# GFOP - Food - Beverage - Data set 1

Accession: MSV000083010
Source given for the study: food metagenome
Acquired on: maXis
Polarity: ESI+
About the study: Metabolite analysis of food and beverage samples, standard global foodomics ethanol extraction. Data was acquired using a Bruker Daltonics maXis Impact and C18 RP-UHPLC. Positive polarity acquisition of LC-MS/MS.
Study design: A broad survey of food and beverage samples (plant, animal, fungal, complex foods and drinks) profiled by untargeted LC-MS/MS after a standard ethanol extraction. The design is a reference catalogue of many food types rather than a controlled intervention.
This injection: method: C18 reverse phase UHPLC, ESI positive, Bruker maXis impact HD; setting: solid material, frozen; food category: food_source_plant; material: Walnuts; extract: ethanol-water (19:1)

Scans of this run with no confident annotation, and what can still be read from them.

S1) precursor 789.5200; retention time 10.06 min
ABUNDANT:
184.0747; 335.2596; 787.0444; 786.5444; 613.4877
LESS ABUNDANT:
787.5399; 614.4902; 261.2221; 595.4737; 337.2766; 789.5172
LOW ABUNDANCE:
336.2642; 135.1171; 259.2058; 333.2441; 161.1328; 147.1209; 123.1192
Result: Neutral losses: C6H8O6 to 613.4877. Small ions: 161.1328 C12H17+, 135.1171 C10H15+.

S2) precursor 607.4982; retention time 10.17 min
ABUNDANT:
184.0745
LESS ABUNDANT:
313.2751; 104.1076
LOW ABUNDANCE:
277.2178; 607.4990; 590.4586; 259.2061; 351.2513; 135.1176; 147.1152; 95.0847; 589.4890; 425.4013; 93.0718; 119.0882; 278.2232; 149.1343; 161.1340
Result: Small ions: 135.1176 C10H15+, 104.1076 C5H14NO+. Often a marker: 104.1076 (choline); isomers are possible.

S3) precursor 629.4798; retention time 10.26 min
ABUNDANT:
335.2598 [C21H35O3+]
LESS ABUNDANT:
351.2569; 611.4703 [C39H63O5+]; 336.2637; 277.2166 [C18H29O2+]; 259.2081; 121.1019 [C9H13+]
LOW ABUNDANCE:
107.0872; 187.1512; 261.2227 [C18H29O+]; 133.1011 [C10H13+]; 612.4739; 135.1182 [C10H15+]; 147.1188; 149.1330 [C11H17+]; 352.2600; 95.0863 [C7H11+]; 145.1032
Result: Tentative composition C39H65O6+. This ion alone may not settle the call.

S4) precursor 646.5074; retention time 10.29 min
ABUNDANT:
335.2609 [C21H35O3+]
LESS ABUNDANT:
259.2072 [C18H27O+]; 277.2159 [C18H29O2+]; 317.2083; 336.2630; 351.2526 [C21H35O4+]; 373.2432; 337.2754 [C21H37O3+]; 135.1169 [C10H15+]; 333.2458 [C24H31N+•]
LOW ABUNDANCE:
611.4677 [C39H63O5+]; 121.1036; 95.0865 [C7H11+]; 149.1340 [C11H17+]; 133.1022 [C10H13+]; 109.1014 [C8H13+]; 151.1121 [C10H15O+]; 147.1203
Result: Tentative composition C39H68NO6+.

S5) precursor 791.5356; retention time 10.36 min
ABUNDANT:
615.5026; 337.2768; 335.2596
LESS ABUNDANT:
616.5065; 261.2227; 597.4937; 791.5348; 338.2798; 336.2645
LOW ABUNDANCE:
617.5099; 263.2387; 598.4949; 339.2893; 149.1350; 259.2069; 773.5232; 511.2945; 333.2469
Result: Neutral losses: C6H8O6 to 615.5026.

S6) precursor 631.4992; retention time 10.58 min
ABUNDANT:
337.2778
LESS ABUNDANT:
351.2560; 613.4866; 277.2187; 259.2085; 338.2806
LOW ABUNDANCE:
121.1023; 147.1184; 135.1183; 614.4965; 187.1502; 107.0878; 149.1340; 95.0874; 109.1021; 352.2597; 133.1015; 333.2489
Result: Small ions: 133.1015 C10H13+, 121.1023 C9H13+, 109.1021 C8H13+.

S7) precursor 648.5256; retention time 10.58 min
ABUNDANT:
337.2772 [C24H35N+•]; 317.2128 [C20H29O3+]; 373.2380
LESS ABUNDANT:
338.2792; 351.2572 [C24H33NO+•]; 259.2078 [C18H27O+]; 277.2188
LOW ABUNDANCE:
333.2447 [C21H33O3+]; 121.1019 [C9H13+]; 133.1032; 613.4881; 149.1349; 147.1180 [C11H15+]; 135.1195; 187.1506; 109.1017 [C8H13+]; 145.1029; 161.1349
Result: Tentative composition C39H70NO6+.

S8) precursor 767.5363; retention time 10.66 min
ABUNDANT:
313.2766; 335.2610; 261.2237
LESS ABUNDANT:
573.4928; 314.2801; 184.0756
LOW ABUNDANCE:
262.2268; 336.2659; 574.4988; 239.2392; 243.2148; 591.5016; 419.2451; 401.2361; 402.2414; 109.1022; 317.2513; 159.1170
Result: Small ions: 159.1170 C12H15+, 109.1022 C8H13+.

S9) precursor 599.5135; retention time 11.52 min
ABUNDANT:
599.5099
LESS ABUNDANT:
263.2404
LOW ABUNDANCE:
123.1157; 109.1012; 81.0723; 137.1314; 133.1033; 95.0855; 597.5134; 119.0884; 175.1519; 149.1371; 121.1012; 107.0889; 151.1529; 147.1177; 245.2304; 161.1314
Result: Small ions: 147.1177 C11H15+, 121.1012 C9H13+, 109.1012 C8H13+, 95.0855 C7H11+.

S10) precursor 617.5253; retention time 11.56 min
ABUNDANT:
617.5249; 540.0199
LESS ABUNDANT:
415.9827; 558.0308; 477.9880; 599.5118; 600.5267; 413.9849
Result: Likely inorganic or metal-containing ion.

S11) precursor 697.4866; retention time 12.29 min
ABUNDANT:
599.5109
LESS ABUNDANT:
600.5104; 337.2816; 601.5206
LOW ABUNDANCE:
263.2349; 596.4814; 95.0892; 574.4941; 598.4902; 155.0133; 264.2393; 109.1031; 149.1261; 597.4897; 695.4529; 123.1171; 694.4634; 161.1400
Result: Neutral losses: H3PO4 to 599.5109. Small ions: 123.1171 C9H15+.

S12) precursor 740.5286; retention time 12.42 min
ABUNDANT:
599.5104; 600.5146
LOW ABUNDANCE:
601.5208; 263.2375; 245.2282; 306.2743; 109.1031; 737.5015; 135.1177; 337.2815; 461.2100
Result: Composition C41H75NO8P+; not identified further.

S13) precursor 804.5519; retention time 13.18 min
ABUNDANT:
804.5521 [precursor]; 146.9823 [C2H5NaO4P+]; 621.4863; 745.4785 [C41H71NaO8P+]
LESS ABUNDANT:
622.4889; 746.4825; 599.5046
LOW ABUNDANCE:
802.5367; 619.4697; 600.5075; 743.4634; 747.4841; 623.4922; 184.0738; 465.2383 [C23H39NaO6P+]; 164.9935 [C2H7NaO5P+]; 86.0978; 620.4735
Result: Ion C44H80NNaO8P+, likely [M+Na]+ of C44H80NO8P; structure open. Likely class: Glycerophospholipids.
